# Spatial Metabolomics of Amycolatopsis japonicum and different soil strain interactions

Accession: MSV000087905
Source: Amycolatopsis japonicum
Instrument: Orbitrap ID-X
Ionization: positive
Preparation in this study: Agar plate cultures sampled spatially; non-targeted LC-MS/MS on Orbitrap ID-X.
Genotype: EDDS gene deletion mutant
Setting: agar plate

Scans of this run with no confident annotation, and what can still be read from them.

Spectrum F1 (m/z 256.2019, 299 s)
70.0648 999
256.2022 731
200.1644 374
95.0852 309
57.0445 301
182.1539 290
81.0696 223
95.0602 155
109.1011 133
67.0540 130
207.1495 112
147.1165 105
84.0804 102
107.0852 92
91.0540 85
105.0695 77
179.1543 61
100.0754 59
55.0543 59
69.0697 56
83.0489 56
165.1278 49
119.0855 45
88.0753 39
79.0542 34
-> Tentative composition C13H26N3O2+.
Peak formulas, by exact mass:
- 55.0543 C4H7+
- 57.0445 C2H5N2+ (loss of C11H21NO2)
- 67.0540 C5H7+ (loss of C8H19N3O2)
- 69.0697 C5H9+ (loss of C8H17N3O2)
- 70.0648 C4H8N+ (loss of C9H18N2O2)
- 81.0696 C6H9+ (loss of C7H17N3O2)
- 83.0489 C5H7O+ (loss of C8H19N3O)
- 84.0804 C5H10N+ (loss of C8H16N2O2)
- 91.0540 C7H7+ (loss of C6H19N3O2)
- 95.0602 C5H7N2+ (loss of C8H19NO2)
- 95.0852 C7H11+ (loss of C6H15N3O2)
- 100.0754 C5H10NO+ (loss of C8H16N2O)
- 105.0695 C8H9+ (loss of C5H17N3O2)
- 107.0852 C8H11+ (loss of C5H15N3O2)
- 109.1011 C8H13+ (loss of C5H13N3O2)
- 119.0855 C9H11+ (loss of C4H15N3O2)
- 147.1165 C11H15+ (loss of C2H11N3O2)
- 165.1278 C11H17O+ (loss of C2H9N3O)
- 179.1543 C11H19N2+ (loss of C2H7NO2)
- 182.1539 C11H20NO+ (loss of C2H6N2O)
- 200.1644 C11H22NO2+ (loss of C2H4N2)
- 207.1495 C12H19N2O+ (loss of CH7NO)
- 256.2022 C13H26N3O2+ precursor

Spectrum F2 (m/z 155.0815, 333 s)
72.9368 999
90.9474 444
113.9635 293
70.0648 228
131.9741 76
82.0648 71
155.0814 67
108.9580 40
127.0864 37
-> Tentative composition C7H11N2O2+. Much of the strong signal is not assigned to this ion.

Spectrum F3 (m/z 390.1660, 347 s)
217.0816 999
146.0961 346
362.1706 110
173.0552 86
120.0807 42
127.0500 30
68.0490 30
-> Tentative composition C19H24N3O6+.
Peak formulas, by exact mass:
- 120.0807 C8H10N+
- 146.0961 C10H12N+
- 173.0552 C6H9N2O4+
- 217.0816 C8H13N2O5+ (loss of C11H11NO)
- 362.1706 C18H24N3O5+ (loss of CO)

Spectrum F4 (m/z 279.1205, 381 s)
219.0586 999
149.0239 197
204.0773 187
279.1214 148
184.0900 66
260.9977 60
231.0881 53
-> Tentative composition C13H20NaO5+. Another ion of the same compound would help confirm this.

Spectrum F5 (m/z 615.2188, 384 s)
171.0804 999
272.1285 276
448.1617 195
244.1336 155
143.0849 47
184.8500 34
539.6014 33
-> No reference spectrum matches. Formula candidates: C30H35N2O12+ (score 0.19, explains 88%).

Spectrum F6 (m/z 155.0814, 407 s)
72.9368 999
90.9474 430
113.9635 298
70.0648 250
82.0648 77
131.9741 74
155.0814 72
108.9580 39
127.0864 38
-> Tentative composition C7H11N2O2+. Much of the strong signal is not assigned to this ion.

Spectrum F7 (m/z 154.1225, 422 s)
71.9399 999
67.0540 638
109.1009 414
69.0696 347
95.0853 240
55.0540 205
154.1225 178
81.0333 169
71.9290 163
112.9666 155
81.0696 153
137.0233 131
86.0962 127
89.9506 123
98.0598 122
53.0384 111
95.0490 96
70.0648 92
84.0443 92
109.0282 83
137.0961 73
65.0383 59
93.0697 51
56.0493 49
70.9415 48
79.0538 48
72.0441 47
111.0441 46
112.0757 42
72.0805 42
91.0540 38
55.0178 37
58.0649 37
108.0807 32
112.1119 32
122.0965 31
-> Likely formula C9H15NO ([M+H]+, ion C9H16NO+).
Peak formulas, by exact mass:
- 53.0384 C4H5+ (loss of C5H11NO)
- 55.0540 C4H7+ (loss of C5H9NO)
- 56.0493 C3H6N+ (loss of C6H10O)
- 65.0383 C5H5+ (loss of C4H11NO)
- 67.0540 C5H7+ (loss of C4H9NO)
- 69.0696 C5H9+ (loss of C4H7NO)
- 70.0648 C4H8N+ (loss of C5H8O)
- 72.0441 C3H6NO+ (loss of C6H10)
- 72.0805 C4H10N+ (loss of C5H6O)
- 79.0538 C6H7+ (loss of C3H9NO)
- 81.0333 C5H5O+ (loss of C4H11N)
- 81.0696 C6H9+ (loss of C3H7NO)
- 84.0443 C4H6NO+ (loss of C5H10)
- 86.0962 C5H12N+ (loss of C4H4O)
- 93.0697 C7H9+ (loss of C2H7NO)
- 95.0490 C6H7O+ (loss of C3H9N)
- 95.0853 C7H11+ (loss of C2H5NO)
- 98.0598 C5H8NO+ (loss of C4H8)
- 109.1009 C8H13+ (loss of CH3NO)
- 112.0757 C6H10NO+ (loss of C3H6)
- 137.0961 C9H13O+ (loss of NH3)
- 154.1225 C9H16NO+ precursor

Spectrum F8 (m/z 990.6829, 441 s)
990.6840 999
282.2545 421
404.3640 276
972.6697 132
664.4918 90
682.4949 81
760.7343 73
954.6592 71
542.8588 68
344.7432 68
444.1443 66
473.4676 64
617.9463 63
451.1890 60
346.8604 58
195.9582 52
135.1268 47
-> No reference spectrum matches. No confident formula. Mass differences fit H2O to 972.6697, 2 H2O to 954.6592.

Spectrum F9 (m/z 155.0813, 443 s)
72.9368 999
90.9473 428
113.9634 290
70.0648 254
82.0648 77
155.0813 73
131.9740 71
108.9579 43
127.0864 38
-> Tentative composition C7H11N2O2+. Much of the strong signal is not assigned to this ion.

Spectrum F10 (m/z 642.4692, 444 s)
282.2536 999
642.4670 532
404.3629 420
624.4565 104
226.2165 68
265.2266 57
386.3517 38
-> Tentative composition C34H64N3O8+.
Peak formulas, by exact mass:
- 226.2165 C14H28NO+
- 265.2266 C16H29N2O+
- 282.2536 C16H32N3O+
- 404.3629 C25H46N3O+
- 624.4565 C34H62N3O7+ (loss of H2O)
- 642.4670 C34H64N3O8+ precursor

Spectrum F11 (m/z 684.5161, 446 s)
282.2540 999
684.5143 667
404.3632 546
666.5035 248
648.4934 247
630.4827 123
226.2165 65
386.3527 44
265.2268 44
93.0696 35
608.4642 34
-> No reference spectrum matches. Formula candidates: C37H70N3O8+ (score 0.27, explains 98%). Mass differences fit H2O to 666.5035, 2 H2O to 648.4934, 3 H2O to 630.4827.

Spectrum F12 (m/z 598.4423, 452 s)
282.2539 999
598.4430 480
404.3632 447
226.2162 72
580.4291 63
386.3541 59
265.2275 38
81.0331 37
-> Likely formula C32H59N3O7 ([M+H]+, ion C32H60N3O7+).
Peak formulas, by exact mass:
- 226.2162 C14H28NO+
- 282.2539 C16H32N3O+
- 404.3632 C25H46N3O+ (loss of C7H14O6)
- 580.4291 C32H58N3O6+ (loss of H2O)
- 598.4430 C32H60N3O7+ precursor

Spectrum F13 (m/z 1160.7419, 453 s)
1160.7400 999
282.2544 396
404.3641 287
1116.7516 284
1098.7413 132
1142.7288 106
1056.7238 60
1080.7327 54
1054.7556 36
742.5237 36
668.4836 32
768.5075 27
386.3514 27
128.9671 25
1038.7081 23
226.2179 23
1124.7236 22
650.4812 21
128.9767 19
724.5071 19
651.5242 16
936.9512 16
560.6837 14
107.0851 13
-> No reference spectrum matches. No confident formula. Mass differences fit H2O to 1142.7288, CO2 to 1116.7516.

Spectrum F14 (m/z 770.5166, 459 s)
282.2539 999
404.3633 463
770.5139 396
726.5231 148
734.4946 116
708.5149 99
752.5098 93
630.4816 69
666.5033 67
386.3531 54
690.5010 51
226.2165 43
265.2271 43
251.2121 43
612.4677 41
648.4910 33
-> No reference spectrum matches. No confident formula. Mass differences fit 2 H2O to 734.4946, CO2 to 726.5231.

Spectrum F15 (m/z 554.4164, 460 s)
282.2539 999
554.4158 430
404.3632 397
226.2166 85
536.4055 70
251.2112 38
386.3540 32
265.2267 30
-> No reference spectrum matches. Formula candidates: C30H56N3O6+ (score 0.84, explains 98%). If right, neutral C30H55N3O6, [M+H]+. If C30H56N3O6+: fragments: 536.4055 C30H54N3O5+, 404.3632 C25H46N3O+, 282.2539 C16H32N3O+, 226.2166 C14H28NO+.
